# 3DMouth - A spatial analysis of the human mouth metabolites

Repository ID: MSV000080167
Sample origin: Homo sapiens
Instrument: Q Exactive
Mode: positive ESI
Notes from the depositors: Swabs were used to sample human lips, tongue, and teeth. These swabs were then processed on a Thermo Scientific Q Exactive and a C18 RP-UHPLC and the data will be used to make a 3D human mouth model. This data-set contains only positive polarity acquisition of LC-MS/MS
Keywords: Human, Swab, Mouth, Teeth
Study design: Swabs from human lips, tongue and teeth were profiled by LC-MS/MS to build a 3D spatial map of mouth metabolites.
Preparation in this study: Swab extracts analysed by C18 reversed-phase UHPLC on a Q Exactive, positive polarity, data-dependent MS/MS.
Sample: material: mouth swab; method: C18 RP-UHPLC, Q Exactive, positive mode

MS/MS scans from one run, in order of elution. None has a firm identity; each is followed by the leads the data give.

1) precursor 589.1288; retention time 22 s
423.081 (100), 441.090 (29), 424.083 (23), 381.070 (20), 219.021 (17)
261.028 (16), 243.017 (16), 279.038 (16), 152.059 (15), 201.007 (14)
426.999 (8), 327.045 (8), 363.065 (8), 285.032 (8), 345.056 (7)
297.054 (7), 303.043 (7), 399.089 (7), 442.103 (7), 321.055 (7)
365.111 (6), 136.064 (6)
Ranked ion formulas (unconfirmed): C26H25N2O14+, score 0.08.

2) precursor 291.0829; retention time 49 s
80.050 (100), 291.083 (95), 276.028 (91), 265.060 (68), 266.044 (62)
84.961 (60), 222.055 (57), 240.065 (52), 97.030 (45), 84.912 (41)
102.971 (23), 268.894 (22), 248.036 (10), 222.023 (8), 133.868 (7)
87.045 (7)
Low-mass fragments fit 97.030 C5H5O2+, 87.045 C4H7O2+, 80.050 C5H6N+.

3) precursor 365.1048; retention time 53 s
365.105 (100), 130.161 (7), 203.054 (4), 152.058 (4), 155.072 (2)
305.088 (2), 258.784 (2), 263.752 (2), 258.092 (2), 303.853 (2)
Tentative composition C12H22NaO11+.

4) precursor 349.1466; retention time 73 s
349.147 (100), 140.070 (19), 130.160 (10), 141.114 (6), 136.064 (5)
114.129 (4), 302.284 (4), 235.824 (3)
Low-mass fragments fit 130.160 C8H20N+, 114.129 C7H16N+.

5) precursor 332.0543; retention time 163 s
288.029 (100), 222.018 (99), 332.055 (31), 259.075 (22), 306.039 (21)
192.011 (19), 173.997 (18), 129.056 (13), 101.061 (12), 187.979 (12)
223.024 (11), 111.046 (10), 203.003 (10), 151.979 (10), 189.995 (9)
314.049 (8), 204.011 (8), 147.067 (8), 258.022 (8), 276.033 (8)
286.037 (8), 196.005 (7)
Low-mass fragments fit 111.046 C6H7O2+, 101.061 C5H9O2+.

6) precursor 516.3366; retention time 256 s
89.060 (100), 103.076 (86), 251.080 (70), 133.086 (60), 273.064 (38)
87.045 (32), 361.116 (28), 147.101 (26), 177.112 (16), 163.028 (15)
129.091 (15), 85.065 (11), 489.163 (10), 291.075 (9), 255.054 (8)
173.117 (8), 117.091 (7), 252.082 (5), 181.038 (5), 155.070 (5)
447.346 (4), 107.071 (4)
Tentative composition C23H50NO11+. Confidence 0.58.
Assigned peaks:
- m/z 85.065 C5H9O+
- m/z 87.045 C4H7O2+
- m/z 89.060 C4H9O2+
- m/z 103.076 C5H11O2+
- m/z 107.071 C4H11O3+
- m/z 117.091 C6H13O2+
- m/z 129.091 C7H13O2+
- m/z 147.101 C7H15O3+
- m/z 173.117 C9H17O3+
- m/z 177.112 C8H17O4+

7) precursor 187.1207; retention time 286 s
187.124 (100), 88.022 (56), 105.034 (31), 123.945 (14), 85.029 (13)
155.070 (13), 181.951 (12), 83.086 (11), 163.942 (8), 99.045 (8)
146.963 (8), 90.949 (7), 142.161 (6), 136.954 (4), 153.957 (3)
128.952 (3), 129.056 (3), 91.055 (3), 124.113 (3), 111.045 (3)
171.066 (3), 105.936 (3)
Low-mass fragments fit 124.113 C8H14N+, 83.086 C6H11+.

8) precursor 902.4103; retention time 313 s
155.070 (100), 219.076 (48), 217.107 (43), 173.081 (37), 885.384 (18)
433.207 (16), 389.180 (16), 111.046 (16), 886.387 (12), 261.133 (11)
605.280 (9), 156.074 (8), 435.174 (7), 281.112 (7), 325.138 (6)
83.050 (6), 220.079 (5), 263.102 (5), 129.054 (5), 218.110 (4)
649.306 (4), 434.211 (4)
Mass differences fit NH3 to 885.384. Low-mass fragments fit 111.046 C6H7O2+, 83.050 C5H7O+.

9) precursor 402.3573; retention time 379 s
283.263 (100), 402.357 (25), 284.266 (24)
Likely 2-hexadecanoyloxyethyl-bis(2-hydroxyethyl)-methylazanium, CCCCCCCCCCCCCCCC(=O)OCC[N+](C)(CCO)CCO or a close isomer (C23H48NO4, [M]+). Confidence 0.70.
Assigned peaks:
- m/z 283.263 C18H35O2+
- m/z 402.357 C23H48NO4+ precursor
Candidates, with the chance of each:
- 2-hexadecanoyloxyethyl-bis(2-hydroxyethyl)-methylazanium, CCCCCCCCCCCCCCCC(=O)OCC[N+](C)(CCO)CCO as [M]+ (0.70)
- 2-[2-[2-(methylamino)ethoxy]ethoxy]ethyl hexadecanoate, CCCCCCCCCCCCCCCC(=O)OCCOCCOCCNC as [M+H]+ (0.03)
- none of these (0.27)

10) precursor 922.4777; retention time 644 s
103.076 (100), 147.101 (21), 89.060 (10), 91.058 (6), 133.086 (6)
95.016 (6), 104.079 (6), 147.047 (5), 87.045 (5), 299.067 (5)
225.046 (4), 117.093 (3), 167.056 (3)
Low-mass fragments fit 89.060 C4H9O2+, 87.045 C4H7O2+.
